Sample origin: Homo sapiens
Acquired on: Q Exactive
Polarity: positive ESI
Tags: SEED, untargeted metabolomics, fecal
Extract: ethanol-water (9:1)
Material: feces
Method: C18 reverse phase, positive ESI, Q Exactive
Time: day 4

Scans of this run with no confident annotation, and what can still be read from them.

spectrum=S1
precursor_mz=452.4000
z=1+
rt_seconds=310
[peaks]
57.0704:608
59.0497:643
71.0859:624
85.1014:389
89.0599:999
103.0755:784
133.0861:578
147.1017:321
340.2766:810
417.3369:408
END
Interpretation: Fragments with one fitting formula: 89.0599 C4H9O2+, 85.1014 C6H13+, 71.0859 C5H11+, 59.0497 C3H7O+, 57.0704 C4H9+. Formula: undetermined. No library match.

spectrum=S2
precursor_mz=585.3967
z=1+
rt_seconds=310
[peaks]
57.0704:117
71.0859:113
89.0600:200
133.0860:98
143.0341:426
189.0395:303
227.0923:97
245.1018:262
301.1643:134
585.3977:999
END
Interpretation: Best ion formula, uncertain: C30H58NaO9+. The call may need more than this one scan.
Structure candidates for C30H58O9 [M+Na]+, most likely first: CCCCCCCCCCCCCCCCCC(=O)OCCOCCOCCOCCOCCOCC(=O)O, p=35% | other, p=65%
Assigned peaks: 585.3977 precursor | 245.1018 C11H17O6+ | 227.0923 C11H15O5+ | 189.0395 C7H9O6+ | 143.0341 C6H7O4+ | 133.0860 C6H13O3+ | 89.0600 C4H9O2+ | 71.0859 C5H11+ | 57.0704 C4H9+

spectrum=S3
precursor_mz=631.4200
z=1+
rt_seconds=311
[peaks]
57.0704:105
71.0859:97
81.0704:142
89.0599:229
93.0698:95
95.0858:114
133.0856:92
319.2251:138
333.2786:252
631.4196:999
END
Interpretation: Fragments with one fitting formula: 95.0858 C7H11+, 93.0698 C7H9+, 89.0599 C4H9O2+, 81.0704 C6H9+, 71.0859 C5H11+, 57.0704 C4H9+. Ranked ion formulas (unconfirmed): C37H59O8+, score 0.40. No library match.

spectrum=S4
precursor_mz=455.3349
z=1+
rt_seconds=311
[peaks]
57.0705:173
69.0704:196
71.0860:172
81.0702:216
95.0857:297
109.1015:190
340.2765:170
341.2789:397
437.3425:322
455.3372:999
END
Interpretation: Fragments with one fitting formula: 109.1015 C8H13+, 95.0857 C7H11+, 81.0702 C6H9+, 71.0860 C5H11+, 69.0704 C5H9+, 57.0705 C4H9+. Formula: undetermined. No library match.

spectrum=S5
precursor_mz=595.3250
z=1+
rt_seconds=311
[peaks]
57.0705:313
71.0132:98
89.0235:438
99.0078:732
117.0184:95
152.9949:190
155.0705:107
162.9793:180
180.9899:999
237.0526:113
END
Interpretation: Best ion formula, uncertain: C28H52O11P+.
Assigned peaks: 237.0526 C8H14O6P+ | 180.9899 C4H6O6P+ | 162.9793 C4H4O5P+ | 155.0705 C8H11O3+ | 152.9949 C3H6O5P+ | 117.0184 C4H5O4+ | 99.0078 C4H3O3+ | 89.0235 C3H5O3+ | 71.0132 C3H3O2+ | 57.0705 C4H9+

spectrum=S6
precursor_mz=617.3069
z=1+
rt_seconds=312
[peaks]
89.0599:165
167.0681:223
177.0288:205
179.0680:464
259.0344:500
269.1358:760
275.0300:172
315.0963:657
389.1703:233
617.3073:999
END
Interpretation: Fragments with one fitting formula: 89.0599 C4H9O2+. Formula: undetermined. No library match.

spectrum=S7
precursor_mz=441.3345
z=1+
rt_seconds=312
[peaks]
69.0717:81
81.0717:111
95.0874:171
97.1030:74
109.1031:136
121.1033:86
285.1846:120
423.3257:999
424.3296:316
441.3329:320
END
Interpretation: Ion formula C29H45O3+; adduct and structure open. This scan alone may not settle the call.
Assigned peaks: 441.3329 precursor | 423.3257 C29H43O2+ loss of H2O | 285.1846 C19H25O2+ loss of C10H20O

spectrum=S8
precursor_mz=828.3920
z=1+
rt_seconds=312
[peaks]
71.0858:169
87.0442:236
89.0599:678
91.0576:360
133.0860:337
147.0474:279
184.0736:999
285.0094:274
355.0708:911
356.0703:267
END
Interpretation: Fragments with one fitting formula: 89.0599 C4H9O2+, 87.0442 C4H7O2+, 71.0858 C5H11+. Formula: undetermined. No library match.

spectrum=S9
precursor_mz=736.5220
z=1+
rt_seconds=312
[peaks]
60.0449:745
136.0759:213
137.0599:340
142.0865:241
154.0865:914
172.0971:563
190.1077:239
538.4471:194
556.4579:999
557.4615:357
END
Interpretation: Best ion formula, uncertain: C36H75NNaO12+. This ion alone may not settle the call.
Assigned peaks: 556.4579 C30H63NNaO6+ loss of C6H12O6 | 538.4471 C30H61NNaO5+ loss of C6H14O7 | 190.1077 C8H16NO4+ | 172.0971 C8H14NO3+ | 154.0865 C8H12NO2+ | 142.0865 C7H12NO2+ | 137.0599 C8H9O2+ | 136.0759 C8H10NO+ | 60.0449 C2H6NO+

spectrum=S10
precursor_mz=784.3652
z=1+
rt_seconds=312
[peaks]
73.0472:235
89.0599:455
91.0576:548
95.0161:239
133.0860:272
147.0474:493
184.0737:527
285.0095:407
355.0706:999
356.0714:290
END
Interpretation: Fragments with one fitting formula: 89.0599 C4H9O2+. Formula: undetermined. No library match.

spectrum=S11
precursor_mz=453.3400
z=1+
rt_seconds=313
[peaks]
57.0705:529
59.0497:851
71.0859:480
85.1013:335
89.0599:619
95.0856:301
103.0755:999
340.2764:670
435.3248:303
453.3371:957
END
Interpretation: Best ion formula, uncertain: C30H45O3+. This scan alone may not settle the call.
Assigned peaks: 453.3371 precursor | 435.3248 C30H43O2+ loss of H2O | 340.2764 C24H36O+• | 103.0755 C5H11O2+ | 95.0856 C7H11+ | 85.1013 C6H13+ | 71.0859 C5H11+ | 59.0497 C3H7O+ | 57.0705 C4H9+

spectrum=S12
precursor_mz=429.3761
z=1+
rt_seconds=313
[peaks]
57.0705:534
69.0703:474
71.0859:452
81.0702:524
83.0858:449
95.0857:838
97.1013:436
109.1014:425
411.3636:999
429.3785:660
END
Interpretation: Precursor loses H2O to 411.3636. Ranked ion formulas (unconfirmed): C29H49O2+, score 0.79; C26H53O2S+, score 0.13. Assuming C29H49O2+: fragment formulas: 411.3636 C29H47O+, 109.1014 C8H13+, 97.1013 C7H13+, 95.0857 C7H11+, 83.0858 C6H11+, 81.0702 C6H9+, 71.0859 C5H11+, 69.0703 C5H9+, 57.0705 C4H9+. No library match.

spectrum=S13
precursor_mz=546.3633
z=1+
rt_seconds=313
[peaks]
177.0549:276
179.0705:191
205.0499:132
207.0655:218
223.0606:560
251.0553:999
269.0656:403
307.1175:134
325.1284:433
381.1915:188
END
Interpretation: C28H52NO9+; most likely C28H48O9 as [M+NH4]+. No structure assigned.
Assigned peaks: 269.0656 C12H13O7+ | 251.0553 C12H11O6+ | 223.0606 C11H11O5+ | 207.0655 C11H11O4+ | 205.0499 C11H9O4+ | 179.0705 C10H11O3+ | 177.0549 C10H9O3+

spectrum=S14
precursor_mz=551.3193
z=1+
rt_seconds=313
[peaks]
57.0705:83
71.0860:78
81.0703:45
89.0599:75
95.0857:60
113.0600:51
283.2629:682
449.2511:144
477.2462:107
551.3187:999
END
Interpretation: C28H48NaO9+; most likely C28H48O9 as [M+Na]+. No structure assigned.
Assigned peaks: 551.3187 precursor | 477.2462 C24H38NaO8+ loss of C4H10O | 283.2629 C18H35O2+ | 113.0600 C6H9O2+ | 95.0857 C7H11+ | 89.0599 C4H9O2+ | 81.0703 C6H9+ | 71.0860 C5H11+ | 57.0705 C4H9+

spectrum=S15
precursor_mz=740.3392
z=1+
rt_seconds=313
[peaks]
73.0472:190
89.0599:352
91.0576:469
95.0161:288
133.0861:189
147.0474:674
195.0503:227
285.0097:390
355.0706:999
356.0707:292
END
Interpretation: Fragments with one fitting formula: 89.0599 C4H9O2+. Formula: undetermined. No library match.
